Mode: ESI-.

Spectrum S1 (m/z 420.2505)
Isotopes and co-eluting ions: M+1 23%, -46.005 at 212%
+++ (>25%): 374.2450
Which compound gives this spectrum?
Tentative composition C22H34N3O5-. A better scan would help confirm this. Retention time: 39 s. Collision energy 30.
Peak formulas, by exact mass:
  374.2450 C21H32N3O3- loss of CH2O2

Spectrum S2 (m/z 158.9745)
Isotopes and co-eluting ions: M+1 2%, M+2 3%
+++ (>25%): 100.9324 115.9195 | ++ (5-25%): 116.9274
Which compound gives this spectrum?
Likely inorganic or metal-containing ion. Retention time: 40 s. Collision energy 30.

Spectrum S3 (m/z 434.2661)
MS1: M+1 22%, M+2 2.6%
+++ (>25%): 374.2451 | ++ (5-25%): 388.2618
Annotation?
Mass differences fit C2H4O2 to 374.2451. Tentative formulas, best first: C23H36N3O5-, score 0.43. Retention time: 41 s. Collision energy 30.

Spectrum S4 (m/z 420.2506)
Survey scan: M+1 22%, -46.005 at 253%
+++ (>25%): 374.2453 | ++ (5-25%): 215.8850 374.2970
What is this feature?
Tentative composition C22H34N3O5-. A better scan would help confirm this. Retention time: 42 s. Collision energy 30.
Peak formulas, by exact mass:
  374.2453 C21H32N3O3- loss of CH2O2

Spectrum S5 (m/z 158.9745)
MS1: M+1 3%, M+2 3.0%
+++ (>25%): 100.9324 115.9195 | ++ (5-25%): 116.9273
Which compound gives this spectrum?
Likely inorganic or metal-containing ion. Retention time: 43 s. Collision energy 30.

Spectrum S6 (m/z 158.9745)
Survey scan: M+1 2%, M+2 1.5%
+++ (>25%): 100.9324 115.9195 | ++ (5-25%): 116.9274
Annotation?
Likely inorganic or metal-containing ion. Retention time: 45 s. Collision energy 30.

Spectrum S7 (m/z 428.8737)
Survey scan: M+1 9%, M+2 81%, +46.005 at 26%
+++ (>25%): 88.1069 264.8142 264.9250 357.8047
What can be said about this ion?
Likely inorganic or metal-containing ion. Retention time: 46 s. Collision energy 30.

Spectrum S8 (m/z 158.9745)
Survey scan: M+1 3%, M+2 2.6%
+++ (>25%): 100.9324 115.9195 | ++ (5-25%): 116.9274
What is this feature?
Likely inorganic or metal-containing ion. Retention time: 47 s. Collision energy 30.

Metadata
Organism or sample type: Homo sapiens
Acquired on: Thermo Q Exactive HF hybrid Orbitrap
Material: iPSC-derived cardiomyocytes
Method: reversed phase C18, negative mode
Mass range: lowmz
Genotype: wild type
Time: 12 days
Treatment: fatty acid supplementation
Title: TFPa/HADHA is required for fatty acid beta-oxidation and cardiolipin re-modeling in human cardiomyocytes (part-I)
